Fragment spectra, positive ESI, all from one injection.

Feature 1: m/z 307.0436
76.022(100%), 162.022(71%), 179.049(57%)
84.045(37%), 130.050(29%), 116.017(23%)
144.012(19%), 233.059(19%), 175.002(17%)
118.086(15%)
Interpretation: Mass differences fit C5H8O4 to 175.002. Low-mass fragments fit 130.050 C5H8NO3+, 84.045 C4H6NO+. Possible markers: 84.045 (glutamate or glutamine fragment). No formula scored well. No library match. Elutes at 17 s.

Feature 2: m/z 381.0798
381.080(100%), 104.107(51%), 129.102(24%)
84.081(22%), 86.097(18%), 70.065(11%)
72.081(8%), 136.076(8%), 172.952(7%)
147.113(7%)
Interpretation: Low-mass fragments fit 147.113 C6H15N2O2+, 136.076 C8H10NO+, 129.102 C6H13N2O+, 104.107 C5H14NO+, 86.097 C5H12N+, 84.081 C5H10N+, 72.081 C4H10N+, 70.065 C4H8N+. Possible markers: 136.076 (tyrosine immonium), 104.107 (choline), 86.097 (leucine or isoleucine immonium). Tentative formulas, best first: C11H18N4O9P+, score 0.09. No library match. Elutes at 16 s.

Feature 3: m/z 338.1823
338.182(100%) C15H24N5O4+ (precursor), 175.119(64%) C6H15N4O2+, 70.065(56%) C4H8N+
136.076(40%) C8H10NO+, 60.056(20%), 321.156(19%) C15H21N4O4+
158.093(14%) C6H12N3O2+, 112.087(12%) C5H10N3+, 206.093(11%) C10H12N3O2+
104.107(11%) C5H14NO+
Interpretation: [M+H]+ of C15H23N5O4; probably Kyotorphin, N=C(N)NCCCC(NC(=O)C(N)Cc1ccc(O)cc1)C(=O)O or a near isomer. Confidence 0.80. Elutes at 17 s.
Possible structures for C15H23N5O4 [M+H]+ (probability): Kyotorphin, N=C(N)NCCCC(NC(=O)C(N)Cc1ccc(O)cc1)C(=O)O, p=0.80; other, p=0.20

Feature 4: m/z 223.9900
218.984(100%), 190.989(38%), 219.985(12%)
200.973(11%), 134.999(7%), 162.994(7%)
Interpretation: Likely metal adduct ion. Confidence 0.58. Elutes at 13 s.

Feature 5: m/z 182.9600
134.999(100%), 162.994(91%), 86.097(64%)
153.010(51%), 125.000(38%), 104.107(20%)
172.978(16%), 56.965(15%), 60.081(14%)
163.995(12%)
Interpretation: No formula scored well. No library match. Elutes at 14 s.

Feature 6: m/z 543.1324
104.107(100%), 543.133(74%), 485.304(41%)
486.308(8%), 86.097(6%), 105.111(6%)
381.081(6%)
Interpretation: Composition C21H28NaO15+; not identified further. A better scan would help confirm this. Much of the strong signal is not assigned to this ion. Elutes at 16 s.

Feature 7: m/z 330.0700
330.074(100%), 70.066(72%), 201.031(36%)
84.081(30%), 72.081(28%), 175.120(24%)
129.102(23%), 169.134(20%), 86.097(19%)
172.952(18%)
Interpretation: Low-mass fragments fit 129.102 C6H13N2O+, 86.097 C5H12N+, 84.081 C5H10N+, 72.081 C4H10N+, 70.066 C4H8N+. Possible markers: 86.097 (leucine or isoleucine immonium), 84.081 (lysine or pipecolate immonium), 70.066 (proline immonium). No formula scored well. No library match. Elutes at 20 s.

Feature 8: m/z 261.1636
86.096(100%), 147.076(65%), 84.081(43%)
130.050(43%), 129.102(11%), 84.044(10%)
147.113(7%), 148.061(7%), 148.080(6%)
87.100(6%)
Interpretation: Likely formula C11H21N3O4 ([M+H]+, ion C11H22N3O4+). The selected precursor is its M+1 isotope peak. Confidence 0.77. Elutes at 20 s.

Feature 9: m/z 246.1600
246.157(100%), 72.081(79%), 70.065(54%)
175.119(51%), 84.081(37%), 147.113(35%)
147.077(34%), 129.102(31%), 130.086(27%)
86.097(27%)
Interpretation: Low-mass fragments fit 86.097 C5H12N+, 84.081 C5H10N+, 72.081 C4H10N+, 70.065 C4H8N+. Possible markers: 86.097 (leucine or isoleucine immonium), 84.081 (lysine or pipecolate immonium), 70.065 (proline immonium). No formula scored well. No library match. Elutes at 14 s.

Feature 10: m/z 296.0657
104.107(100%) C5H14NO+ choline, 236.993(25%) C5H11KO6P+ (*CCOP(=O)([O-])OCC(O)CO), 296.066(21%) C8H20KNO6P+ (precursor)
86.097(17%) C5H12N+
Interpretation: [M+K]+ of C8H20NO6P, probably Glycero-3-phosphocholine, C[N+](C)(C)CCOP(=O)([O-])OCC(O)CO. Confidence 0.87. Elutes at 16 s.
Possible structures for C8H20NO6P [M+K]+ (probability): Glycero-3-phosphocholine, C[N+](C)(C)CCOP(=O)([O-])OCC(O)CO, p=0.87; other, p=0.13

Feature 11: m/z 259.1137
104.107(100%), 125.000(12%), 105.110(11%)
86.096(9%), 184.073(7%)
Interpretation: Best ion formula, uncertain: C8H21NO6P+. The selected precursor is its M+1 isotope peak. Confidence 0.71. Elutes at 15 s.

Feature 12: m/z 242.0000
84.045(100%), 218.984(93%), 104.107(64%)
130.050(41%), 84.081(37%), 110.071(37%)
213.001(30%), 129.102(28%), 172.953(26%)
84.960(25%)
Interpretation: Likely inorganic or metal-containing ion. A better scan would help confirm this. Confidence 0.78. Elutes at 14 s.

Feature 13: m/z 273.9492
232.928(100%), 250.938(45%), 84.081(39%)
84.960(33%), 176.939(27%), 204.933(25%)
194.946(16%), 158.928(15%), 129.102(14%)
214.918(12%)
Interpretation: Likely inorganic or metal-containing ion. Confidence 0.80. Elutes at 13 s.

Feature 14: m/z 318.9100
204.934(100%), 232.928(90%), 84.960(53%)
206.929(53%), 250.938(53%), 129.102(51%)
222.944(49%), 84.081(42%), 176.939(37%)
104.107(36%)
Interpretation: Likely inorganic or metal-containing ion. Confidence 0.80. Elutes at 13 s.

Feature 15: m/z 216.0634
86.097(100%) C5H12N+, 70.065(74%) C4H8N+, 130.050(42%) C5H8NO3+
84.045(36%) C4H6NO+, 116.071(31%) C5H10NO2+, 72.081(29%) C4H10N+
84.081(23%) C5H10N+, 104.107(20%) C5H14NO+, 129.102(17%)
74.060(16%) C3H8NO+
Interpretation: Tentatively glycerol-3-phosphoethanolamine, NCCOP(=O)(O)OCC(O)CO (C5H14NO6P, [M+H]+). Another ion of the same compound would help confirm this. Confidence 0.66. Elutes at 20 s.

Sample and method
Species: Mus musculus
Acquired on: Q Exactive
Method: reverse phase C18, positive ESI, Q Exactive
Extract: methanol-water (1:1)
Project: ABX 3D Mouse Plates 1-16
Tags: 3DMouse
